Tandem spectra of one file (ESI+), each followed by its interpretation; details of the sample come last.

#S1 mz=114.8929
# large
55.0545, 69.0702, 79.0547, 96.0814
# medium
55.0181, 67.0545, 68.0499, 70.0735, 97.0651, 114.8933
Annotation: Not annotated. The spectrum may be mixed. RT 781 s. CE 35.

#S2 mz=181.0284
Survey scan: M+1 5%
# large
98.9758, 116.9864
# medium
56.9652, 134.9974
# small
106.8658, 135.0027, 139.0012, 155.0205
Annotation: Reads as inorganic or metal-containing ion. RT 781 s. CE 35.

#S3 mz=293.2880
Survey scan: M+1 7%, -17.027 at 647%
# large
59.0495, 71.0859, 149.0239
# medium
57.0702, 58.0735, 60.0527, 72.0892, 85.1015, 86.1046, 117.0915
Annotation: C16H38NO3+; most likely C16H34O3 as [M+NH4]+. No structure assigned. What was isolated is the M+1 isotope of that ion. RT 781 s. CE 35.

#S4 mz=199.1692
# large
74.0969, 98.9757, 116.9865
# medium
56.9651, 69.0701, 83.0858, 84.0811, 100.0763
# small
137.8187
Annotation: Unassigned. The spectrum may be mixed. RT 781 s. CE 35.

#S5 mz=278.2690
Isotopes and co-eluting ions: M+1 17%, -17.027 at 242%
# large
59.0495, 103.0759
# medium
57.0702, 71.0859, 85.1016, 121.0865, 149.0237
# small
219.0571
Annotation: Tentatively 1-[2-(2-methoxyethoxy)ethoxy]decane, CCCCCCCCCCOCCOCCOC or a related isomer (C15H32O3, [M+NH4]+). RT 782 s. CE 35.
Assigned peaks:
- 57.0702 C4H9+
- 59.0495 C3H7O+
- 71.0859 C5H11+
- 85.1016 C6H13+
- 103.0759 C5H11O2+
- 121.0865 C5H13O3+
Candidates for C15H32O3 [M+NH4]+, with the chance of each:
- 52% 1-[2-(2-methoxyethoxy)ethoxy]decane, CCCCCCCCCCOCCOCCOC
- 4% 2-(1-decoxypropan-2-yloxy)ethanol, CCCCCCCCCCOCC(C)OCCO
- 44% other

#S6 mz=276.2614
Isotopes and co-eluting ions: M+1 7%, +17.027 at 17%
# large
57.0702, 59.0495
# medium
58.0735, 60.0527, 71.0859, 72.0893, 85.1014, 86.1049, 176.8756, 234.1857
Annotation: C16H35O3+; most likely C16H34O3 as [M+H]+. No structure assigned. What was isolated is the M+1 isotope of that ion. RT 782 s. CE 35.

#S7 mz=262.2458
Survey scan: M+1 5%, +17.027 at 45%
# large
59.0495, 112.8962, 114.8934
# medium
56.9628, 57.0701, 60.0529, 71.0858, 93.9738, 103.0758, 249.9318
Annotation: Ion formula C15H33O3+; adduct and structure open. What was isolated is the M+1 isotope of that ion. RT 783 s. CE 35.

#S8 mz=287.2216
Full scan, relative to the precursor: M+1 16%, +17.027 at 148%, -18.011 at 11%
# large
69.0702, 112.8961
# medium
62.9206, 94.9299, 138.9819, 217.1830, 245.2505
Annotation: Tentative composition C16H31O4+. This scan alone may not settle the call. Some main peaks are unassigned, so the spectrum may be mixed. RT 783 s. CE 35.

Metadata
Organism or sample type: Vibrio cholerae
Instrument: Thermo Fusion Orbitrap
Study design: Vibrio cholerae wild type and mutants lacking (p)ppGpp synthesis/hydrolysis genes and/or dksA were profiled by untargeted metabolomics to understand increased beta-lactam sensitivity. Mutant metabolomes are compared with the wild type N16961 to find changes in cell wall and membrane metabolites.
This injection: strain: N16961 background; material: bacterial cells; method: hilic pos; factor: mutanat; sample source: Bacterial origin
Project: (p)ppGpp and DksA play crucial role in reducing the efficacy of -lactam antibiotics by modulating bacterial membrane permeability
Accession: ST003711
